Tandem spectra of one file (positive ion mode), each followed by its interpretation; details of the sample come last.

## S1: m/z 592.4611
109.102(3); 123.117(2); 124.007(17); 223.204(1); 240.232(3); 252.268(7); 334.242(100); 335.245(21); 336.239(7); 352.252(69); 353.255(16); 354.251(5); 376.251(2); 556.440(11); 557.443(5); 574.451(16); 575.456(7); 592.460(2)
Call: [M+H]+ of C32H65NO6S; a weak lead is CC(C)CCCCCCCCCCCC(O)C(CS(=O)(=O)O)NC(=O)C(O)CCCCCCCCCCC(C)C or something close to it. Eluted at 10.1 min.
Assigned peaks: 574.451 C32H64NO5S+; 556.440 C32H62NO4S+; 352.252 C17H38NO4S+; 336.239 C16H34NO6+; 334.242 C17H36NO3S+; 124.007 C2H6NO3S+
Candidates for C32H65NO6S [M+H]+, with the chance of each: CC(C)CCCCCCCCCCCC(O)C(CS(=O)(=O)O)NC(=O)C(O)CCCCCCCCCCC(C)C, p=40%; CCCCCCCCCCCCCCC(O)C(CS(=O)(=O)O)NC(=O)C(O)CCCCCCCCCCCCC, p=10%; something else, p=50%

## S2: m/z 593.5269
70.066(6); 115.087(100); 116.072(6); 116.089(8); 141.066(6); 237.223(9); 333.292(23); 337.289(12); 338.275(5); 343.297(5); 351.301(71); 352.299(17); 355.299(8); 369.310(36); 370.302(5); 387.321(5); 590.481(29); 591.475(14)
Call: Ion formula probably C36H69N2O4+. Another ion of the same compound would help confirm this. Eluted at 11.3 min.
Assigned peaks: 351.301 C21H39N2O2+; 343.297 C19H39N2O3+; 141.066 C6H9N2O2+; 116.072 C5H10NO2+; 115.087 C5H11N2O+; 70.066 C4H8N+

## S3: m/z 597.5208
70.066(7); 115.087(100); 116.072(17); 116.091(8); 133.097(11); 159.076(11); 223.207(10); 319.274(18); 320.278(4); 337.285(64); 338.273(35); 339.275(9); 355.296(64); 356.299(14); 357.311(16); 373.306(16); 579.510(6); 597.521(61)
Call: Likely formula C35H68N2O5 ([M+H]+, ion C35H69N2O5+). Eluted at 10.4 min.
Assigned peaks: 597.521 C35H69N2O5+ precursor; 579.510 C35H67N2O4+; 373.306 C20H41N2O4+; 357.311 C20H41N2O3+; 355.296 C20H39N2O3+; 337.285 C20H37N2O2+; 319.274 C20H35N2O+; 223.207 C15H27O+; 159.076 C6H11N2O3+; 133.097 C5H13N2O2+; 116.072 C5H10NO2+; 115.087 C5H11N2O+
Candidates for C35H68N2O5 [M+H]+, with the chance of each: CCCCCCCCCCCCC(CC(=O)NC(CCCN)C(=O)O)OC(=O)CCCCCCCCCCCC(C)C (in silico), p=7%; CC(C)CCCCCCCCCCCC(=O)OC(CCCCCCCCCC(C)C)CC(=O)NC(CCCN)C(=O)O (in silico), p=5%; something else, p=88%

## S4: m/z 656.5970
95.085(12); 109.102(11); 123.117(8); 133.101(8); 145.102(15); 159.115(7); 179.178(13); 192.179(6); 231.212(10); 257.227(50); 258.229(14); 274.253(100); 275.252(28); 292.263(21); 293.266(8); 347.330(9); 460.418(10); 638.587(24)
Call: A weak lead: Cer 43:5;O2, C43H77NO3, [M+H]+. Eluted at 12.2 min.
Assigned peaks: 638.587 C43H76NO2+; 460.418 C30H54NO2+; 274.253 C19H32N+; 257.227 C19H29+; 145.102 C11H13+; 133.101 C10H13+; 123.117 C9H15+; 109.102 C8H13+; 95.085 C7H11+

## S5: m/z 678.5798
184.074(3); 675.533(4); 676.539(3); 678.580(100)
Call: Ion formula probably C38H81NO6P+. A better scan would help confirm this. Eluted at 12.2 min.

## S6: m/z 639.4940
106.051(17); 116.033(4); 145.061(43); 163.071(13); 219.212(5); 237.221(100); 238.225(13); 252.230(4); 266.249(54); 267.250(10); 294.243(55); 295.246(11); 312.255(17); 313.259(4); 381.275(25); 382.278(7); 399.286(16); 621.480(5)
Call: Likely formula C36H66N2O7 ([M+H]+, ion C36H67N2O7+). Likely class: Carboxylic acids and derivatives. Eluted at 10.4 min.
Assigned peaks: 399.286 C21H39N2O5+; 381.275 C21H37N2O4+; 312.255 C18H34NO3+; 294.243 C18H32NO2+; 266.249 C17H32NO+; 237.221 C16H29O+; 219.212 C16H27+; 163.071 C5H11N2O4+; 145.061 C5H9N2O3+; 106.051 C3H8NO3+
Candidates for C36H66N2O7 [M+H]+, with the chance of each: CC(C)CCCCCCCC=CCCC(=O)OC(CCCCCCCCCCC(C)C)CC(=O)NCC(=O)NC(CO)C(=O)O, p=27%; CCCCCC=CCCCCCCCC(=O)OC(CCCCCCCC)CCCCCCC(=O)NCC(=O)NC(CO)C(=O)O, p=15%; CCCCCC=CCCCCCCCC(=O)OC(CCCCCCC)CCCCCCCC(=O)NCC(=O)NC(CO)C(=O)O (in silico), p=4%; something else, p=54%

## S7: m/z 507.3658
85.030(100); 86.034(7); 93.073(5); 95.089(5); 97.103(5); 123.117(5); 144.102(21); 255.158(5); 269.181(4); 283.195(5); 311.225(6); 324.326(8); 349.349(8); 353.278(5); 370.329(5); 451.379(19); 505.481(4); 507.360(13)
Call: Ion formula probably C28H52NaO6+. Eluted at 9.6 min.
Assigned peaks: 255.158 C12H24NaO4+; 123.117 C9H15+; 85.030 C4H5O2+

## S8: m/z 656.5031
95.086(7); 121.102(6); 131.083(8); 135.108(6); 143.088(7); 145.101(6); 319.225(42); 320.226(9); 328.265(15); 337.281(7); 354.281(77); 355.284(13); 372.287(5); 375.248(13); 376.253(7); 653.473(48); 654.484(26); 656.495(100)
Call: Small ions: 121.102 C9H13+, 95.086 C7H11+. No confident formula. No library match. Eluted at 10.7 min.

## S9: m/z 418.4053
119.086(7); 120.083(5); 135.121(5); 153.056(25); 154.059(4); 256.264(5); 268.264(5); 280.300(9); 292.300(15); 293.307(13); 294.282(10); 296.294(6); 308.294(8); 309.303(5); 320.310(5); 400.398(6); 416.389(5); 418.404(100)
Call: Ion formula probably C28H52NO+. Eluted at 10.4 min.

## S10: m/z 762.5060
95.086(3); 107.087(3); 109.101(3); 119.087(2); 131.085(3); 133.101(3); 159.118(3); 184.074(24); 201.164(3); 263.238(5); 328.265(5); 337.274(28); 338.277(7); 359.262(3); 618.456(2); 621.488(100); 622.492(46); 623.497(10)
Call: Ion formula C43H73NO8P+; adduct and structure open. Eluted at 10.0 min.

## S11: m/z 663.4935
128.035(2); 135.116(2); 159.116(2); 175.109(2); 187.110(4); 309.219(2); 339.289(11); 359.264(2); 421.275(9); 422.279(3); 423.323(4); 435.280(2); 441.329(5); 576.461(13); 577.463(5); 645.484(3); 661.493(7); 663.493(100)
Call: Likely formula C36H68N2O7 ([M+Na]+, ion C36H68N2NaO7+). A better scan would help confirm this. Eluted at 10.7 min.
Assigned peaks: 663.493 C36H68N2NaO7+ precursor; 645.484 C36H66N2NaO6+; 576.461 C33H63NNaO5+; 423.323 C24H43N2O4+; 339.289 C19H40NaO3+; 187.110 C11H16NaO+; 128.035 C5H6NO3+
Candidates for C36H68N2O7 [M+Na]+, with the chance of each: CC(C)CCCCCCCCCCCC(=O)OC(CCCCCCCCCCC(C)C)CC(=O)NCC(=O)NC(CO)C(=O)O, p=28%; Topostin D (D640), CCCCCCCCCCCCCC(CC(=O)NCC(=O)NC(CO)C(=O)O)OC(=O)CCCCCCCCCCCC(C)C, p=9%; NAGlySer 15:0/16:0, CCCCCCCCCCCCCCC(=O)OC(CCCCCCCC)CCCCCCC(=O)NCC(=O)NC(CO)C(=O)O, p=5%; something else, p=58%

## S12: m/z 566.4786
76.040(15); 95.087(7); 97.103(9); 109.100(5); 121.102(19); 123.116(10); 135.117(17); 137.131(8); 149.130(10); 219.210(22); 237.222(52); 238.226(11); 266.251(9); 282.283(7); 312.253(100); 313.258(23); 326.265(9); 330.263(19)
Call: Ion formula probably C34H64NO5+. A better scan would help confirm this. Eluted at 10.9 min.

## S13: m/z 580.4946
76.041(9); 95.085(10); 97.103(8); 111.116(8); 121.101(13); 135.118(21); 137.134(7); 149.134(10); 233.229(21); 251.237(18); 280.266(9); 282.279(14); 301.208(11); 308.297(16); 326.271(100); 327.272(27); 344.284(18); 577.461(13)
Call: Ion formula probably C35H66NO5+. Eluted at 11.1 min.

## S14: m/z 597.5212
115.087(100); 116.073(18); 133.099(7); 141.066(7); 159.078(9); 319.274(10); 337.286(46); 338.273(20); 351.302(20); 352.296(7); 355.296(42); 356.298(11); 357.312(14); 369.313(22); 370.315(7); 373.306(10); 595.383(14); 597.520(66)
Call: [M+H]+ of C35H68N2O5; a weak lead is 5-amino-2-(9-undecanoyloxynonadecanoylamino)pentanoic acid, CCCCCCCCCCC(=O)OC(CCCCCCCCCC)CCCCCCCC(=O)NC(CCCN)C(=O)O or something close to it. Likely class: Carboxylic acids and derivatives. Eluted at 11.1 min.
Assigned peaks: 597.520 C35H69N2O5+ precursor; 373.306 C20H41N2O4+; 369.313 C21H41N2O3+; 357.312 C20H41N2O3+; 355.296 C20H39N2O3+; 351.302 C21H39N2O2+; 337.286 C20H37N2O2+; 141.066 C6H9N2O2+; 133.099 C5H13N2O2+; 115.087 C5H11N2O+

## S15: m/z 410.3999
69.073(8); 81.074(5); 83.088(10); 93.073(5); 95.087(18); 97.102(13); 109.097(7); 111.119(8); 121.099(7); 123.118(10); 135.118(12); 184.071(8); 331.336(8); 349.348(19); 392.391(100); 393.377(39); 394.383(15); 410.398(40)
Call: Probably NAE 24:1, C26H51NO2, as [M+H]+. Eluted at 10.0 min.
Assigned peaks: 410.398 C26H52NO2+ precursor; 392.391 C26H50NO+; 349.348 C24H45O+; 331.336 C24H43+; 135.118 C10H15+; 123.118 C9H15+; 97.102 C7H13+; 95.087 C7H11+

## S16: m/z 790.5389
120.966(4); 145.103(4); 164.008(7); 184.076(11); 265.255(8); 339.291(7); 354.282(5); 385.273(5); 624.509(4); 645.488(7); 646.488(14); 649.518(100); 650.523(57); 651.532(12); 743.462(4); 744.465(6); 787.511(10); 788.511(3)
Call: Ion formula C45H77NO8P+; adduct and structure open. Eluted at 11.5 min.

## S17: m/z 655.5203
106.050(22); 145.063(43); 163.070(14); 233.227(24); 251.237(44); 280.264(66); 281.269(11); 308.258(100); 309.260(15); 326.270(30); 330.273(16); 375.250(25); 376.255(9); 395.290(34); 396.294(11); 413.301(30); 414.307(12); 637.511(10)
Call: Precursor loses H2O to 637.511. Small ions: 106.050 C3H8NO3+. Ranked ion formulas (unconfirmed): C39H72N2NaO2S+, score 0.10. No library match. Eluted at 10.8 min.

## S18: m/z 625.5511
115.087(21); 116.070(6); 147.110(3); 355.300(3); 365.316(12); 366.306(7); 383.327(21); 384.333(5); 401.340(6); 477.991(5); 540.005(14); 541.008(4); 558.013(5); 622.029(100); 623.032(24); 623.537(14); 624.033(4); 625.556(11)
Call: Ion formula C37H73N2O5+; adduct and structure open. Some main peaks are unassigned, so the spectrum may be mixed. Eluted at 12.1 min.

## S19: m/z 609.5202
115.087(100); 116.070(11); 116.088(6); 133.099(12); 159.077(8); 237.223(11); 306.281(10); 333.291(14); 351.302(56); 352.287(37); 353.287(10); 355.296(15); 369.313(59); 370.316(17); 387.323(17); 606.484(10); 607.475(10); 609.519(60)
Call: Likely formula C36H68N2O5 ([M+H]+, ion C36H69N2O5+). Eluted at 11.1 min.
Assigned peaks: 609.519 C36H69N2O5+ precursor; 387.323 C21H43N2O4+; 369.313 C21H41N2O3+; 355.296 C20H39N2O3+; 351.302 C21H39N2O2+; 333.291 C21H37N2O+; 306.281 C20H36NO+; 159.077 C6H11N2O3+; 115.087 C5H11N2O+
Candidates for C36H68N2O5 [M+H]+, with the chance of each: CCCCCC=CCCCCCCCC(=O)OC(CCCCCCCC)CCCCCCC(=O)NC(CCCN)C(=O)O, p=10%; something else, p=90%

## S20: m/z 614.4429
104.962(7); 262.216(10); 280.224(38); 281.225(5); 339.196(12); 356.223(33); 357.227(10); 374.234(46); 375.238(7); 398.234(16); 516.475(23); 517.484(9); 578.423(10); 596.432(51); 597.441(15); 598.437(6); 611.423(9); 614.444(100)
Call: Ion formula probably C32H65NNaO6S+. Eluted at 10.2 min.
Assigned peaks: 614.444 C32H65NNaO6S+ precursor; 517.484 C31H65O5+; 516.475 C32H63NNaO2+; 398.234 C19H37NNaO4S+; 374.234 C17H37NNaO4S+; 356.223 C17H35NNaO3S+; 262.216 C17H28NO+; 104.962 H2NaO3S+
Candidates for C32H65NO6S [M+Na]+, with the chance of each: CC(C)CCCCCCCCCCCC(O)C(CS(=O)(=O)O)NC(=O)C(O)CCCCCCCCCCC(C)C, p=19%; something else, p=81%

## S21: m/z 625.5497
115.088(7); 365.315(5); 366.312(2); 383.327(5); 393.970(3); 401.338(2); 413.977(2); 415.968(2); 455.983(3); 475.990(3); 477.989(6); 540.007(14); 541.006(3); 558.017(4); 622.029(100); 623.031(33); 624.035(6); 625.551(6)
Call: Ion formula C37H73N2O5+; adduct and structure open. Some main peaks are unassigned, so the spectrum may be mixed. Eluted at 13.2 min.

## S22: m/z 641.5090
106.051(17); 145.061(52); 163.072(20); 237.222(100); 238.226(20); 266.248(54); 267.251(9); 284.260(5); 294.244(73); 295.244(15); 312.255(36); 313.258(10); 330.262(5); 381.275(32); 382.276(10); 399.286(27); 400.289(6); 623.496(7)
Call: Likely formula C36H68N2O7 ([M+H]+, ion C36H69N2O7+). Eluted at 10.6 min.
Assigned peaks: 399.286 C21H39N2O5+; 381.275 C21H37N2O4+; 312.255 C18H34NO3+; 294.244 C18H32NO2+; 237.222 C16H29O+; 163.072 C5H11N2O4+; 145.061 C5H9N2O3+; 106.051 C3H8NO3+
Candidates for C36H68N2O7 [M+H]+, with the chance of each: CC(C)CCCCCCCCCCCC(=O)OC(CCCCCCCCCCC(C)C)CC(=O)NCC(=O)NC(CO)C(=O)O, p=9%; Topostin D (D640), CCCCCCCCCCCCCC(CC(=O)NCC(=O)NC(CO)C(=O)O)OC(=O)CCCCCCCCCCCC(C)C, p=9%; NAGlySer 15:0/16:0, CCCCCCCCCCCCCCC(=O)OC(CCCCCCCC)CCCCCCC(=O)NCC(=O)NC(CO)C(=O)O, p=5%; something else, p=77%

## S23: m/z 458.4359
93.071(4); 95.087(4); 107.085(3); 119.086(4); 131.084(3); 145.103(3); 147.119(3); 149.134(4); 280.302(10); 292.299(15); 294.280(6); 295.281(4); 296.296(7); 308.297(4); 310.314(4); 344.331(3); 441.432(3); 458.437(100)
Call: Ion formula probably C31H56NO+. A better scan would help confirm this. Eluted at 10.9 min.

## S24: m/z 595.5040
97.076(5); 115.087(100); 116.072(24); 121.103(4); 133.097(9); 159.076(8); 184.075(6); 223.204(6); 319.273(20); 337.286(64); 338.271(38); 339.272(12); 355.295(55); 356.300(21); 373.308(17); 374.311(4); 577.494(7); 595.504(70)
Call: Likely formula C35H66N2O5 ([M+H]+, ion C35H67N2O5+). Eluted at 9.7 min.
Assigned peaks: 595.504 C35H67N2O5+ precursor; 577.494 C35H65N2O4+; 373.308 C20H41N2O4+; 338.271 C20H36NO3+; 337.286 C20H37N2O2+; 159.076 C6H11N2O3+; 133.097 C5H13N2O2+; 116.072 C5H10NO2+; 115.087 C5H11N2O+; 97.076 C5H9N2+
Candidates for C35H66N2O5 [M+H]+, with the chance of each: CCCCCC=CCCCCCCCC(=O)OC(CCCCCCC)CCCCCCC(=O)NC(CCCN)C(=O)O, p=30%; CC(C)CCCCCCCC=CCCC(=O)OC(CCCCCCCCCC(C)C)CC(=O)NC(CCCN)C(=O)O (in silico), p=7%; CCCCC=CCCCCCCCCC(=O)OC(CCCCCCCCCCCC)CC(=O)NC(CCCN)C(=O)O (in silico), p=4%; something else, p=59%

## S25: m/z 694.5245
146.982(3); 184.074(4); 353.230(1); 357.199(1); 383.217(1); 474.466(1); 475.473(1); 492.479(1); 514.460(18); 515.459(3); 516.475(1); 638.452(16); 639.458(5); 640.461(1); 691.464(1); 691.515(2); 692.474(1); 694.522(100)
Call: Likely formula C38H73NO8 ([M+Na]+, ion C38H73NNaO8+). Eluted at 9.9 min.

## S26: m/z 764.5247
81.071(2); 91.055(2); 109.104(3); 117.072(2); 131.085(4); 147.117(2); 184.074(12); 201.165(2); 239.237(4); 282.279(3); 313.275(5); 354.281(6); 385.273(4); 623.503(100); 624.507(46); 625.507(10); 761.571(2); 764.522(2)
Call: Ion formula probably C43H75NO8P+. A better scan would help confirm this. Eluted at 11.6 min.

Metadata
Source given for the study: food metagenome
MS platform: maXis
Extract: ethanol
Material: food and beverage
Method: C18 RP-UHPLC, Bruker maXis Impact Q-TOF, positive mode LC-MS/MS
Study: Global Foodomics dataset 3500
Keywords: food
